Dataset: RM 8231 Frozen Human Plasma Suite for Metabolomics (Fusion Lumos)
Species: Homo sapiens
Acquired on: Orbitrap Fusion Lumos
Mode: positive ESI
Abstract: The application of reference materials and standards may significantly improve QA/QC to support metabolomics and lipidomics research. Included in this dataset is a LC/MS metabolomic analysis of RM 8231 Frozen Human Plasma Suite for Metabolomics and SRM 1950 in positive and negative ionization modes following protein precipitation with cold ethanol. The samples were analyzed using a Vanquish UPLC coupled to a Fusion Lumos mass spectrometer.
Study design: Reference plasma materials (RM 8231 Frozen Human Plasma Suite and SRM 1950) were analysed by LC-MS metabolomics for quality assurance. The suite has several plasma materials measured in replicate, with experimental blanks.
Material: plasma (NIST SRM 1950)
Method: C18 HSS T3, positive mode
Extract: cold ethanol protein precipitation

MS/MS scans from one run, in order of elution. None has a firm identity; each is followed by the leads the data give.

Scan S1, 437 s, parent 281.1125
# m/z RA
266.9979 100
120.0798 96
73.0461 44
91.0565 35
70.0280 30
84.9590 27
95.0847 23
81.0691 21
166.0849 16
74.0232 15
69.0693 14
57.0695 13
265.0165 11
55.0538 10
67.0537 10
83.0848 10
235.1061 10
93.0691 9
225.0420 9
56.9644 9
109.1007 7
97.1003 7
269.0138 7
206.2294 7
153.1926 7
C13H17N2O5+; most likely C13H16N2O5 as [M+H]+. No structure assigned. Class: Carboxylic acids and derivatives.
Peak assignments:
- 55.0538 C4H7+
- 57.0695 C4H9+
- 67.0537 C5H7+
- 69.0693 C5H9+
- 70.0280 C3H4NO+
- 74.0232 C2H4NO2+
- 81.0691 C6H9+
- 83.0848 C6H11+ (C7H6N2O5 lost)
- 93.0691 C7H9+ (C6H8N2O5 lost)
- 95.0847 C7H11+ (C6H6N2O5 lost)
- 97.1003 C7H13+ (C6H4N2O5 lost)
- 109.1007 C8H13+ (C5H4N2O5 lost)
- 120.0798 C8H10N+ (C5H7NO5 lost)
- 166.0849 C9H12NO2+ (C4H5NO3 lost)
- 235.1061 C12H15N2O3+ (CH2O2 lost)
Structure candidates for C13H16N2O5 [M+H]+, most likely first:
- Asp-Phe, NC(CC(=O)O)C(=O)NC(Cc1ccccc1)C(=O)O, p=0.30
- beta-aspartyl-phenylalanine, NC(CC(=O)NC(Cc1ccccc1)C(=O)O)C(=O)O, p=0.27
- other, p=0.43

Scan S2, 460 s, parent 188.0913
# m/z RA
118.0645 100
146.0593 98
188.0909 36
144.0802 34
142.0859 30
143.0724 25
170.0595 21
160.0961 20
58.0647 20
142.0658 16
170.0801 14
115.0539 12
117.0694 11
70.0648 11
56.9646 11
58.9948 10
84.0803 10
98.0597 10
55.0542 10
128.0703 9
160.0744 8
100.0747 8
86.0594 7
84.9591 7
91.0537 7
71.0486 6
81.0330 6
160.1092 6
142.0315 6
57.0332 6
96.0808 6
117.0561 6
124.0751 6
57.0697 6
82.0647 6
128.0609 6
Best ion formula, uncertain: C8H14NO4+.

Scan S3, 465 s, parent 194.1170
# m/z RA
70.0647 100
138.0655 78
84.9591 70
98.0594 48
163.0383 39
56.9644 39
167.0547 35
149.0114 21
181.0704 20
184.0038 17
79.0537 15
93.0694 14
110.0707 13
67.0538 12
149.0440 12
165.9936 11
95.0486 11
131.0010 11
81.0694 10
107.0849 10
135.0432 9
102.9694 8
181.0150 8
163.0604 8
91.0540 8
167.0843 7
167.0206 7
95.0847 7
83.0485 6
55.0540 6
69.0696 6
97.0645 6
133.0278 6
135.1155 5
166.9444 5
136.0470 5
The ion is C11H16NO2+. Some main peaks are unassigned, so the spectrum may be mixed.

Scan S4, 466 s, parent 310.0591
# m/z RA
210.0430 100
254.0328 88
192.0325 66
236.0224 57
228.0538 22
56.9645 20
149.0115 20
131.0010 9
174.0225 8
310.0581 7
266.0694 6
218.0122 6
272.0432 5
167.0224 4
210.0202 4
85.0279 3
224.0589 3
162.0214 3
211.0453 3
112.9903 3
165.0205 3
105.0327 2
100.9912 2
Likely metal adduct ion.

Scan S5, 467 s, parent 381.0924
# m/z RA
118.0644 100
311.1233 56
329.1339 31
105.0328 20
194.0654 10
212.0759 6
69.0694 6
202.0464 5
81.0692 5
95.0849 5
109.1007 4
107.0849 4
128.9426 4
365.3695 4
Fragments with one fitting formula: 118.0644 C8H8N+, 69.0694 C5H9+.

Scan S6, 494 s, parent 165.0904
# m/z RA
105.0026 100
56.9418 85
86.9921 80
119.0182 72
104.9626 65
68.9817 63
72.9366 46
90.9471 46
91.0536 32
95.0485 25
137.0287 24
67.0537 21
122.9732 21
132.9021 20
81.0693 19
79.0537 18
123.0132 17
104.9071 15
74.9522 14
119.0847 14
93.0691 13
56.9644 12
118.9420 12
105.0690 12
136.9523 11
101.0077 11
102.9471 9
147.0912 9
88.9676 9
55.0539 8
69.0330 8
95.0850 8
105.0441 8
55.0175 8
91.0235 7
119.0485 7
Best ion formula, uncertain: C10H13O2+. Some main peaks are unassigned, so the spectrum may be mixed.

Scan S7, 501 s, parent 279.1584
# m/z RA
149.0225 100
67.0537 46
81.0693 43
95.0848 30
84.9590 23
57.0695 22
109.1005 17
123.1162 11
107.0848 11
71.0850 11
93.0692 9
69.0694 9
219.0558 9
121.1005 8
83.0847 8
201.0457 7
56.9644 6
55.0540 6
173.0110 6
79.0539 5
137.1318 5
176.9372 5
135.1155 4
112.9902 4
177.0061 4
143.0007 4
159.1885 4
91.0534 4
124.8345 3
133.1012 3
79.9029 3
C16H23O4+; most likely C16H22O4 as [M+H]+. No structure assigned. Class: Benzene and substituted derivatives.
Peak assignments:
- 55.0540 C4H7+
- 57.0695 C4H9+
- 67.0537 C5H7+
- 69.0694 C5H9+
- 71.0850 C5H11+
- 79.0539 C6H7+
- 81.0693 C6H9+ (C10H14O4 lost)
- 83.0847 C6H11+ (C10H12O4 lost)
- 93.0692 C7H9+ (C9H14O4 lost)
- 95.0848 C7H11+ (C9H12O4 lost)
- 107.0848 C8H11+ (C8H12O4 lost)
- 109.1005 C8H13+ (C8H10O4 lost)
- 121.1005 C9H13+ (C7H10O4 lost)
- 123.1162 C9H15+ (C7H8O4 lost)
- 135.1155 C10H15+ (C6H8O4 lost)
- 137.1318 C10H17+ (C6H6O4 lost)
- 149.0225 C8H5O3+ (C8H18O lost)
Structure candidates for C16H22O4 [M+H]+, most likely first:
- Dibutyl phthalate, CCCCOC(=O)c1ccccc1C(=O)OCCCC, p=0.30
- Diisobutyl phthalate, CC(C)COC(=O)c1ccccc1C(=O)OCC(C)C, p=0.06
- other, p=0.64

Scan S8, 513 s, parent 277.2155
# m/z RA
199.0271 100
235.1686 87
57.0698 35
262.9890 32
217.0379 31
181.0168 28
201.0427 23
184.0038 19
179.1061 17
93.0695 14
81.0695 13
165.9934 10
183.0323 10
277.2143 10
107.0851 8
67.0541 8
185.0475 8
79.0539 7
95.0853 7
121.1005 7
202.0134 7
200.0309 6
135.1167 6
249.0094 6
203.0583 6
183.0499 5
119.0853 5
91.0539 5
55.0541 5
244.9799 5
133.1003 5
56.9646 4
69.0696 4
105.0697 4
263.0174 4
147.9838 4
Best ion formula, uncertain: C18H29O2+. Some main peaks are unassigned, so the spectrum may be mixed.

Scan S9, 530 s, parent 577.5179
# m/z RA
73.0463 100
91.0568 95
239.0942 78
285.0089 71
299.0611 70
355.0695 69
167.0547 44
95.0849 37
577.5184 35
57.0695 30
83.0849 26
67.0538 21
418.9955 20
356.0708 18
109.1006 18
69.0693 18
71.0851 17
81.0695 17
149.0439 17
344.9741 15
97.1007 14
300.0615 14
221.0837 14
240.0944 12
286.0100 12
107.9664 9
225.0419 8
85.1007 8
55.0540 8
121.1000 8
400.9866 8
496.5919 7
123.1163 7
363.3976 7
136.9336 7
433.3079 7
Likely siloxane background ion.

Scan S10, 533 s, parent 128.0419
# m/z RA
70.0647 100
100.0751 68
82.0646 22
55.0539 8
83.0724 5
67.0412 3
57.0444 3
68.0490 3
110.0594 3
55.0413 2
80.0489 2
Fragments with one fitting formula: 55.0539 C4H7+.

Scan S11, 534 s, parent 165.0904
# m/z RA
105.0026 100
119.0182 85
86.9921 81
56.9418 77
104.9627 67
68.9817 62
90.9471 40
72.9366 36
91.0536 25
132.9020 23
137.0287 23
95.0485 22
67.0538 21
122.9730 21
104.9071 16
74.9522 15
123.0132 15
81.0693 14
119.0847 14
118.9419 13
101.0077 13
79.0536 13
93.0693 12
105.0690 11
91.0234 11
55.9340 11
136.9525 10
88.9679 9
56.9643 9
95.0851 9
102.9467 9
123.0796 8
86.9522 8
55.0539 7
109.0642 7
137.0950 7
Best ion formula, uncertain: C10H13O2+. Some main peaks are unassigned, so the spectrum may be mixed.

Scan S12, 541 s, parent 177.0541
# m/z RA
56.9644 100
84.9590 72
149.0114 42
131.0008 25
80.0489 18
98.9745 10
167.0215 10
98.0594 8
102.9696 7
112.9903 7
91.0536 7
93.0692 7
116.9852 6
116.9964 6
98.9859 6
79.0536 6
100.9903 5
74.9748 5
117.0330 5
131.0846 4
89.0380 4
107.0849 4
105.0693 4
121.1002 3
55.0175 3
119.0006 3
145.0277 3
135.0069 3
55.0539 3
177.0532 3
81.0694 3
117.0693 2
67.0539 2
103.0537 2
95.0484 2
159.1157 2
Reads as calcium adduct ion (CaC4H13N2O3+).

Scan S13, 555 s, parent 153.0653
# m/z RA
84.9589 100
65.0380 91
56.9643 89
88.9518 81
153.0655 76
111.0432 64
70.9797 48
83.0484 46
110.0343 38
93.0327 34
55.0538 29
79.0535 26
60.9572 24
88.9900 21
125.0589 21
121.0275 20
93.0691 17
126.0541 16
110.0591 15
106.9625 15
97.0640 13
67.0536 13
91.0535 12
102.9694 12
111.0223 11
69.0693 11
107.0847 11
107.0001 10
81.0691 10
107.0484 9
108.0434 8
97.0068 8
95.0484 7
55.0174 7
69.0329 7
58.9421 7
Best ion formula, uncertain: C7H9N2O2+. The call may need more than this one scan.

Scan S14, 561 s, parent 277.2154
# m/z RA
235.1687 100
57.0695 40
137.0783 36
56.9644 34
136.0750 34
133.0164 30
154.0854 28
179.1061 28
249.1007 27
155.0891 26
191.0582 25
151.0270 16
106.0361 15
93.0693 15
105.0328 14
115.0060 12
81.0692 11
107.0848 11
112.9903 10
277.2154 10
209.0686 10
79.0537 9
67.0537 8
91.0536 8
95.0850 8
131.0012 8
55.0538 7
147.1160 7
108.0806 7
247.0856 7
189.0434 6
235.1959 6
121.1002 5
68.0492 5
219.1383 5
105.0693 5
The ion is C18H29O2+. This scan alone may not settle the call. Some main peaks are unassigned, so the spectrum may be mixed.

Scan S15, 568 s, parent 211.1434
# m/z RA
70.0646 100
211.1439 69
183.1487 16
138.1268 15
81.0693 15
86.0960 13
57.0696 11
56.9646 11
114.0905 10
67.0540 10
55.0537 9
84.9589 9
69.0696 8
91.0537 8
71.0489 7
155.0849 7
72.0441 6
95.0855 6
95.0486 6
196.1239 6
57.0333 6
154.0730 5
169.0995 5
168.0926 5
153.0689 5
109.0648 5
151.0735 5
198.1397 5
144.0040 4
[M+H]+ of C11H18N2O2; probably Cyclo(proline-leucine), CC(C)CC1NC(=O)C2CCCN2C1=O or a near isomer. Class: Carboxylic acids and derivatives.
Peak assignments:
- 55.0537 C4H7+ (C7H12N2O2 lost)
- 57.0333 C3H5O+ (C8H14N2O lost)
- 57.0696 C4H9+ (C7H10N2O2 lost)
- 67.0540 C5H7+ (C6H12N2O2 lost)
- 69.0696 C5H9+ (C6H10N2O2 lost)
- 70.0646 C4H8N+ (C7H11NO2 lost)
- 71.0489 C4H7O+ (C7H12N2O lost)
- 72.0441 C3H6NO+ (C8H13NO lost)
- 81.0693 C6H9+ (C5H10N2O2 lost)
- 86.0960 C5H12N+ (C6H7NO2 lost)
- 91.0537 C7H7+ (C4H12N2O2 lost)
- 95.0486 C6H7O+ (C5H12N2O lost)
- 95.0855 C7H11+ (C4H8N2O2 lost)
- 109.0648 C7H9O+ (C4H10N2O lost)
- 114.0905 C6H12NO+ (C5H7NO lost)
- 138.1268 C9H16N+ (C2H3NO2 lost)
- 151.0735 C9H11O2+ (C2H8N2 lost)
- 183.1487 C10H19N2O+ (CO lost)
- 211.1439 precursor
Structure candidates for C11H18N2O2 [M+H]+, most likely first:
- Cyclo(proline-leucine), CC(C)CC1NC(=O)C2CCCN2C1=O, p=0.80
- other, p=0.20

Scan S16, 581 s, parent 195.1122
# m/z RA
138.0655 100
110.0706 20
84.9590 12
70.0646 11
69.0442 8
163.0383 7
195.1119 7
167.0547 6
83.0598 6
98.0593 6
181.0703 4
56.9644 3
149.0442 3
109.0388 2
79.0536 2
Best ion formula, uncertain: C10H15N2O2+. This ion alone may not settle the call. Some main peaks are unassigned, so the spectrum may be mixed.
